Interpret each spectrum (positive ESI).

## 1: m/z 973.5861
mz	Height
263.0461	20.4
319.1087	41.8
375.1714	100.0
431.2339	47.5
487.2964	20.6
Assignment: Ion formula probably C58H87O8P2+. Retention 347 s.
Peak formulas, by exact mass: 263.0461: C13H12O4P+ | 319.1087: C17H20O4P+ | 375.1714: C21H28O4P+
Structure candidates for C29H43O4P [2M+H]+, most likely first: CC(C)(C)c1cc2c(c(C(C)(C)C)c1)OP(=O)(O)Oc1c(cc(C(C)(C)C)cc1C(C)(C)C)C2: 30% | other: 70%

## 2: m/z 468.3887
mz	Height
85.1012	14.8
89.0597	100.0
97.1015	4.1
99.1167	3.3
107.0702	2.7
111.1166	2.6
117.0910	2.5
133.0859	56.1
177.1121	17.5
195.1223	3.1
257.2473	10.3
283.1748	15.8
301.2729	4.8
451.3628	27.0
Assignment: Likely formula C24H50O7 ([M+NH4]+, ion C24H54NO7+). Class: Organooxygen compounds. Retention 348 s.
Peak formulas, by exact mass: 85.1012: C6H13+ | 97.1015: C7H13+ | 257.2473: C16H33O2+ | 283.1748: C12H27O7+ | 451.3628: C24H51O7+
Structure candidates for C24H50O7 [M+NH4]+, most likely first: Hexaethylene glycol monododecyl ether, CCCCCCCCCCCCOCCOCCOCCOCCOCCOCCO: 38% | CCCCCCCCCCC(C)OCCOCCOCCOCCOCCOCCO (in silico): 5% | other: 57%

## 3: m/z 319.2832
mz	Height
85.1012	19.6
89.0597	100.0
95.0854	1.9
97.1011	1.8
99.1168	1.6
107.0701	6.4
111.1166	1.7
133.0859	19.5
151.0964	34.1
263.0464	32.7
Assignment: Tentatively Triethylene Glycol Monododecyl Ether, CCCCCCCCCCCCOCCOCCOCCO or a related isomer (C18H38O4, [M+H]+). Class: Organooxygen compounds. Retention 349 s.
Peak formulas, by exact mass: 85.1012: C6H13+ | 107.0701: C4H11O3+ | 151.0964: C6H15O4+
Structure candidates for C18H38O4 [M+H]+, most likely first: Triethylene Glycol Monododecyl Ether, CCCCCCCCCCCCOCCOCCOCCO: 54% | other: 46%

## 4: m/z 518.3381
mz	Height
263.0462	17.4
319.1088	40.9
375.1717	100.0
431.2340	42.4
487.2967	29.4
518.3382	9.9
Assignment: Precursor loses CH5N to 487.2967. Candidate ion formulas, none certain: C30H49NO4P+, score 0.37. Retention 349 s.

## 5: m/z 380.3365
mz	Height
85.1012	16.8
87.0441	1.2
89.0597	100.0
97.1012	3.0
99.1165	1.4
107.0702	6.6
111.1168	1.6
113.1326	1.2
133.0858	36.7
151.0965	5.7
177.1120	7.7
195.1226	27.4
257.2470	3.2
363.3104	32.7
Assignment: [M+NH4]+ of C20H42O5; probably 3,6,9,12-Tetraoxatetracosan-1-ol, CCCCCCCCCCCCOCCOCCOCCOCCO or a near isomer. Class: Organooxygen compounds. Retention 349 s.
Peak formulas, by exact mass: 85.1012: C6H13+ | 107.0702: C4H11O3+ | 151.0965: C6H15O4+ | 195.1226: C8H19O5+ | 363.3104: C20H43O5+
Structure candidates for C20H42O5 [M+NH4]+, most likely first: 3,6,9,12-Tetraoxatetracosan-1-ol, CCCCCCCCCCCCOCCOCCOCCOCCO: 83% | 2-[2-[2-[2-(3-methylundecoxy)ethoxy]ethoxy]ethoxy]ethanol, CCCCCCCCC(C)CCOCCOCCOCCOCCO: 6% | other: 11%

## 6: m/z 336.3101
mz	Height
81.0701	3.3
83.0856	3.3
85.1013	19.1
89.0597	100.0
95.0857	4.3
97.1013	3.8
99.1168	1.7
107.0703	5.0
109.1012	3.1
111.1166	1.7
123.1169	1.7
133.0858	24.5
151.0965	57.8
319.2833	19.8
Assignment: [M+NH4]+ of C18H38O4; probably Triethylene Glycol Monododecyl Ether, CCCCCCCCCCCCOCCOCCOCCO or a near isomer. Class: Organooxygen compounds. Retention 350 s.
Peak formulas, by exact mass: 85.1013: C6H13+ | 95.0857: C7H11+ | 107.0703: C4H11O3+ | 151.0965: C6H15O4+ | 319.2833: C18H39O4+
Structure candidates for C18H38O4 [M+NH4]+, most likely first: Triethylene Glycol Monododecyl Ether, CCCCCCCCCCCCOCCOCCOCCO: 72% | 2-[2-[2-(10-methylundecoxy)ethoxy]ethoxy]ethanol, CC(C)CCCCCCCCCOCCOCCOCCO: 6% | 2-[2-[2-(3-methylundecoxy)ethoxy]ethoxy]ethanol, CCCCCCCCC(C)CCOCCOCCOCCO: 5% | 2-[2-[2-(9-methylundecoxy)ethoxy]ethoxy]ethanol, CCC(C)CCCCCCCCOCCOCCOCCO: 4% | 2-[2-[2-(5-methylundecoxy)ethoxy]ethoxy]ethanol, CCCCCCC(C)CCCCOCCOCCOCCO: 3% | other: 10%

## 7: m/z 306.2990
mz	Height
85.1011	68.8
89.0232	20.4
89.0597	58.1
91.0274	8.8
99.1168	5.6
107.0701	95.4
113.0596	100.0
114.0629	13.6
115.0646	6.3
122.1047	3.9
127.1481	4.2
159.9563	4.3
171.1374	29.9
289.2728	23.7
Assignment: Likely formula C17H36O3 ([M+NH4]+, ion C17H40NO3+). Retention 352 s.
Peak formulas, by exact mass: 85.1011: C6H13+ | 99.1168: C7H15+ | 107.0701: C4H11O3+ | 127.1481: C9H19+ | 289.2728: C17H37O3+

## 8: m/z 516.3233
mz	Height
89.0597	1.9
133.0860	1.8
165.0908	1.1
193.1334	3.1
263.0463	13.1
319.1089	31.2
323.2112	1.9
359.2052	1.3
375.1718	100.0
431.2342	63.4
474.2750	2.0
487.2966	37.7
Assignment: Ion formula probably C32H42N3O3+. A better scan would help confirm this. Retention 353 s.
Peak formulas, by exact mass: 319.1089: C19H15N2O3+ | 375.1718: C23H23N2O3+ | 431.2342: C27H31N2O3+ | 487.2966: C31H39N2O3+

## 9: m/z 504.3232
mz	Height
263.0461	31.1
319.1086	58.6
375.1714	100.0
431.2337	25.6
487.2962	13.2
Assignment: Tentatively CC(C)(C)c1cc2c(c(C(C)(C)C)c1)OP(=O)(O)Oc1c(cc(C(C)(C)C)cc1C(C)(C)C)C2 (C29H43O4P, [M+NH4]+). Retention 353 s.
Peak formulas, by exact mass: 263.0461: C13H12O4P+ | 319.1086: C17H20O4P+ | 375.1714: C21H28O4P+ | 431.2337: C25H36O4P+ | 487.2962: C29H44O4P+
Structure candidates for C29H43O4P [M+NH4]+, most likely first: CC(C)(C)c1cc2c(c(C(C)(C)C)c1)OP(=O)(O)Oc1c(cc(C(C)(C)C)cc1C(C)(C)C)C2: 63% | other: 37%

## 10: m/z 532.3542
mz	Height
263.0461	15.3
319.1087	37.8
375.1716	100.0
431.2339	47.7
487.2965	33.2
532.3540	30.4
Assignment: Precursor loses C2H7N to 487.2965. Candidate ion formulas, none certain: C31H51NO4P+, score 0.37. Retention 353 s.

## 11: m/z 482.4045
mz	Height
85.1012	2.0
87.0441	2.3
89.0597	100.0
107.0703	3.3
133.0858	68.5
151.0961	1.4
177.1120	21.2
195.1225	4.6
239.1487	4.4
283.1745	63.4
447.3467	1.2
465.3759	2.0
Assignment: Likely formula C25H52O7 ([M+NH4]+, ion C25H56NO7+). Retention 361 s.
Peak formulas, by exact mass: 195.1225: C8H19O5+ | 239.1487: C10H23O6+ | 283.1745: C12H27O7+
Structure candidates for C25H52O7 [M+NH4]+, most likely first: CCCCCCCCCCCCCOCCOCCOCCOCCOCCOCCO: 27% | CCCCCCCCCCCC(C)OCCOCCOCCOCCOCCOCCO (in silico): 8% | other: 65%

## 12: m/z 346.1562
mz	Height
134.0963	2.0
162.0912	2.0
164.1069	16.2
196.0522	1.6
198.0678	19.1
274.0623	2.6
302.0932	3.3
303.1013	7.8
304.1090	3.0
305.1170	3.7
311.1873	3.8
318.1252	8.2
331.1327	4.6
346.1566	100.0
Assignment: Likely formula C20H24ClNO2 ([M+H]+, ion C20H25ClNO2+). Retention 362 s.
Peak formulas, by exact mass: 134.0963: C9H12N+ | 162.0912: C10H12NO+ | 164.1069: C10H14NO+ | 196.0522: C10H11ClNO+ | 198.0678: C10H13ClNO+ | 274.0623: C15H13ClNO2+ | 302.0932: C17H17ClNO2+ | 303.1013: C17H18ClNO2+• | 304.1090: C17H19ClNO2+ | 305.1170: C17H20ClNO2+• | 311.1873: C20H25NO2+• | 318.1252: C18H21ClNO2+ | 331.1327: C19H22ClNO2+• | 346.1566: C20H25ClNO2+ (precursor)
Structure candidates for C20H24ClNO2 [M+H]+, most likely first: CC1=CC(=O)C(C(C)C)=CC1=Nc1cc(C(C)C)c(O)c(Cl)c1C (in silico): 11% | other: 89%

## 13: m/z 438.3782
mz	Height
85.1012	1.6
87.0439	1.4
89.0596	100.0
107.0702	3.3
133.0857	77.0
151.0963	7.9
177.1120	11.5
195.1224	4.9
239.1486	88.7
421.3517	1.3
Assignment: Likely formula C23H48O6 ([M+NH4]+, ion C23H52NO6+). Class: Organooxygen compounds. Retention 362 s.
Peak formulas, by exact mass: 151.0963: C6H15O4+ | 195.1224: C8H19O5+ | 239.1486: C10H23O6+
Structure candidates for C23H48O6 [M+NH4]+, most likely first: 2-[2-[2-[2-(2-tridecoxyethoxy)ethoxy]ethoxy]ethoxy]ethanol, CCCCCCCCCCCCCOCCOCCOCCOCCOCCO: 20% | CCCCCCCCCCCC(C)OCCOCCOCCOCCOCCO (in silico): 11% | other: 69%

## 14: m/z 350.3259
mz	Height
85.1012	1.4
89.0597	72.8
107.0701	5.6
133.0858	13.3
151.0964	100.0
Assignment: Tentatively 2-[2-(2-tridecoxyethoxy)ethoxy]ethanol, CCCCCCCCCCCCCOCCOCCOCCO or a related isomer (C19H40O4, [M+NH4]+). Class: Organooxygen compounds. Retention 363 s.
Peak formulas, by exact mass: 107.0701: C4H11O3+ | 151.0964: C6H15O4+
Structure candidates for C19H40O4 [M+NH4]+, most likely first: 2-[2-(2-tridecoxyethoxy)ethoxy]ethanol, CCCCCCCCCCCCCOCCOCCOCCO: 50% | 2-[2-(2-tridecan-2-yloxyethoxy)ethoxy]ethanol, CCCCCCCCCCCC(C)OCCOCCOCCO: 9% | other: 41%

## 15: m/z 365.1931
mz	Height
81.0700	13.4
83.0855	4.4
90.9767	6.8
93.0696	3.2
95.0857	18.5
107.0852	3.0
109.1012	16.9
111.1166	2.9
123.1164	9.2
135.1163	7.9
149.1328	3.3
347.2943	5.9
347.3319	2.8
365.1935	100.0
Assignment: Likely formula C18H30O6 ([M+Na]+, ion C18H30NaO6+). Another ion of the same compound would help confirm this. Retention 371 s.
Peak formulas, by exact mass: 81.0700: C6H9+ | 83.0855: C6H11+ | 93.0696: C7H9+ | 95.0857: C7H11+ | 107.0852: C8H11+ | 109.1012: C8H13+ | 111.1166: C8H15+ | 123.1164: C9H15+ | 135.1163: C10H15+ | 149.1328: C11H17+ | 365.1935: C18H30NaO6+ (precursor)

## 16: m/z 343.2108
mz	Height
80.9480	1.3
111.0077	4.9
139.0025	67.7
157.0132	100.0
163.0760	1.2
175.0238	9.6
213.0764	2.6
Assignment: Tentatively tributyl (Z)-prop-1-ene-1,2,3-tricarboxylate, CCCCOC(=O)C=C(CC(=O)OCCCC)C(=O)OCCCC or a related isomer (C18H30O6, [M+H]+). Class: Carboxylic acids and derivatives. Retention 371 s.
Peak formulas, by exact mass: 111.0077: C5H3O3+ | 157.0132: C6H5O5+ | 175.0238: C6H7O6+

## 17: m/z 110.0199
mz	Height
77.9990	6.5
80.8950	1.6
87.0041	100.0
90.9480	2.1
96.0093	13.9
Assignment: Likely magnesium adduct ion: MgC2H4N3O+. Retention 371 s.

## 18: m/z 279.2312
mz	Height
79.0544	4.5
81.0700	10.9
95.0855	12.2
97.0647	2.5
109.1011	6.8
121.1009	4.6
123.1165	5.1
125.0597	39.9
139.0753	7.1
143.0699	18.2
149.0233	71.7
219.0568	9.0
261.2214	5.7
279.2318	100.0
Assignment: Ion formula probably C18H31O2+. Retention 372 s.

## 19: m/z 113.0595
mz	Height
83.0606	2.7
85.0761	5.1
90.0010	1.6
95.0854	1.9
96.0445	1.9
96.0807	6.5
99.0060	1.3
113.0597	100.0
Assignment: Ion formula probably C6H9O2+. A better scan would help confirm this. Retention 374 s.

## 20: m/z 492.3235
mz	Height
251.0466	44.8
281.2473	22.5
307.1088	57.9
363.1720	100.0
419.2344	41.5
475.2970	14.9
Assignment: Tentatively bis(2,4-ditert-butylphenyl) hydrogen phosphate, CC(C)(C)c1ccc(OP(=O)(O)Oc2ccc(C(C)(C)C)cc2C(C)(C)C)c(C(C)(C)C)c1 (C28H43O4P, [M+NH4]+). Class: Organic phosphoric acids and derivatives. Retention 375 s.
Peak formulas, by exact mass: 251.0466: C12H12O4P+ | 307.1088: C16H20O4P+ | 363.1720: C20H28O4P+ | 419.2344: C24H36O4P+ | 475.2970: C28H44O4P+
Structure candidates for C28H43O4P [M+NH4]+, most likely first: bis(2,4-ditert-butylphenyl) hydrogen phosphate, CC(C)(C)c1ccc(OP(=O)(O)Oc2ccc(C(C)(C)C)cc2C(C)(C)C)c(C(C)(C)C)c1: 63% | bis(2,6-ditert-butylphenyl) hydrogen phosphate, CC(C)(C)c1cccc(C(C)(C)C)c1OP(=O)(O)Oc1c(C(C)(C)C)cccc1C(C)(C)C: 4% | bis(3,5-ditert-butylphenyl) hydrogen phosphate, CC(C)(C)c1cc(OP(=O)(O)Oc2cc(C(C)(C)C)cc(C(C)(C)C)c2)cc(C(C)(C)C)c1: 3% | other: 30%

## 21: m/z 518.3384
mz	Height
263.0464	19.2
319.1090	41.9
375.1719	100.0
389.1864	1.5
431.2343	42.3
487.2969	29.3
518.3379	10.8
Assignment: Precursor loses CH5N to 487.2969. Candidate ion formulas, none certain: C30H49NO4P+, score 0.43. Retention 379 s.

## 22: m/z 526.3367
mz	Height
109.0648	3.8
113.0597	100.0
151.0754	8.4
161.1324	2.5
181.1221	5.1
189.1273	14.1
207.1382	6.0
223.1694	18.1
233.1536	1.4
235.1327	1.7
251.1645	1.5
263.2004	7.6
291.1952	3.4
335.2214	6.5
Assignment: Likely formula C28H44O8 ([M+NH4]+, ion C28H48NO8+). Retention 381 s.
Peak formulas, by exact mass: 113.0597: C6H9O2+ | 151.0754: C9H11O2+ | 181.1221: C11H17O2+ | 189.1273: C13H17O+ | 207.1382: C13H19O2+ | 223.1694: C14H23O2+ | 263.2004: C17H27O2+ | 335.2214: C20H31O4+

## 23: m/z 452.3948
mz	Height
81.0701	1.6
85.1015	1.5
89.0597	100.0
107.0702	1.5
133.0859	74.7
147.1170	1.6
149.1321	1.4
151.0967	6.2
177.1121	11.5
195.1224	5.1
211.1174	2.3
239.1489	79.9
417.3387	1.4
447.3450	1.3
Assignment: [M+NH4]+ of C24H50O6; probably CCCCCCCCCCCCCCOCCOCCOCCOCCOCCO or a near isomer. Class: Organooxygen compounds. Retention 381 s.
Peak formulas, by exact mass: 151.0967: C6H15O4+ | 195.1224: C8H19O5+ | 239.1489: C10H23O6+
Structure candidates for C24H50O6 [M+NH4]+, most likely first: CCCCCCCCCCCCCCOCCOCCOCCOCCOCCO: 74% | other: 26%

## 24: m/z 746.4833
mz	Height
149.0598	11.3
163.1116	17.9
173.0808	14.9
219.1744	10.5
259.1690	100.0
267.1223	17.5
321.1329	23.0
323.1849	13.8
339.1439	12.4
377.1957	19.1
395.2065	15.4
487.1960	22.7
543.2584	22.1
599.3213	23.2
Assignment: Likely formula C42H64O10 ([M+NH4]+, ion C42H68NO10+). Retention 384 s.
Peak formulas, by exact mass: 149.0598: C9H9O2+ | 163.1116: C11H15O+ | 173.0808: C8H13O4+ | 219.1744: C15H23O+ | 259.1690: C17H23O2+ | 267.1223: C14H19O5+ | 321.1329: C17H21O6+ | 323.1849: C18H27O5+ | 339.1439: C17H23O7+ | 377.1957: C21H29O6+ | 395.2065: C21H31O7+
Structure candidates for C42H64O10 [M+NH4]+, most likely first: CC(C)(C)c1cc(CCC(=O)OCC(CO)(COC(=O)CCO)COC(=O)CCc2cc(C(C)(C)C)c(O)c(C(C)(C)C)c2)cc(C(C)(C)C)c1O (in silico): 6% | CC(C)(C)c1cc(CCC(=O)OCC(CO)(COCCC(=O)O)COC(=O)CCc2cc(C(C)(C)C)c(O)c(C(C)(C)C)c2)cc(C(C)(C)C)c1O (in silico): 6% | other: 88%

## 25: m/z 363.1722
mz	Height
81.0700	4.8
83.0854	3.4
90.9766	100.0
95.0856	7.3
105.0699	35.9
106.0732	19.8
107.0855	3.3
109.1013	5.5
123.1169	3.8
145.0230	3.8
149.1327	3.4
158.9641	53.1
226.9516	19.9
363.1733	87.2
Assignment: By mass alone: 109.1013 C8H13+, 105.0699 C8H9+, 95.0856 C7H11+. Retention 386 s.

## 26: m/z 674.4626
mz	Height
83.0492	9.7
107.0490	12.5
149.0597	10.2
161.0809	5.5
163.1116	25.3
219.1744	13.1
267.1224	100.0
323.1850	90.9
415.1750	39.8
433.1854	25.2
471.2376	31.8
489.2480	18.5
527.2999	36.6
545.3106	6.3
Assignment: Likely CC(C)(C)c1cc(CCC(=O)OCC(CO)(CO)COC(=O)CCc2cc(C(C)(C)C)c(O)c(C(C)(C)C)c2)cc(C(C)(C)C)c1O (C39H60O8, [M+NH4]+). Class: Benzene and substituted derivatives. Retention 387 s.
Peak formulas, by exact mass: 83.0492: C5H7O+ | 107.0490: C7H7O+ hydroxybenzyl | 149.0597: C9H9O2+ | 161.0809: C7H13O4+ | 163.1116: C11H15O+ | 219.1744: C15H23O+ (piece *Cc1cc(C(C)(C)C)c(O)c(C(C)(C)C)c1) | 267.1224: C14H19O5+ | 323.1850: C18H27O5+ | 433.1854: C23H29O8+ | 489.2480: C27H37O8+ | 545.3106: C31H45O8+
Structure candidates for C39H60O8 [M+NH4]+, most likely first: CC(C)(C)c1cc(CCC(=O)OCC(CO)(CO)COC(=O)CCc2cc(C(C)(C)C)c(O)c(C(C)(C)C)c2)cc(C(C)(C)C)c1O: 77% | other: 23%

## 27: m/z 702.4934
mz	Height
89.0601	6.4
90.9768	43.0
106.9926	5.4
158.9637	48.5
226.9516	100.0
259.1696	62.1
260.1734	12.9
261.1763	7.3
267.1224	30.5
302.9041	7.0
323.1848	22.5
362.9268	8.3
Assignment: Ion formula probably C41H68NO8+. A better scan would help confirm this. Much of the strong signal is not assigned to this ion. Retention 388 s.

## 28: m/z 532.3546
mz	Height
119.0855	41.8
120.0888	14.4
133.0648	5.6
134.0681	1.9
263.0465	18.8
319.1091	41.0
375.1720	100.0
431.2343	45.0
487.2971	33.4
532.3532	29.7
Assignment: Precursor loses C2H7N to 487.2971. By mass alone: 119.0855 C9H11+. Retention 389 s.

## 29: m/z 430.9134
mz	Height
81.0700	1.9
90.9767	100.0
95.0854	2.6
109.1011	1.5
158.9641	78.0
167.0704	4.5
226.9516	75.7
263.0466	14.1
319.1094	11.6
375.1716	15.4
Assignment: Likely salt cluster ion: C6H6O12Na7+. Retention 398 s.

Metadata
Species: Homo sapiens
Instrument: Q Exactive
Sample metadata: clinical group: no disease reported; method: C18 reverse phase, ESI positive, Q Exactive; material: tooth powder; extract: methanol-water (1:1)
Dataset: phase2 1000 teeth
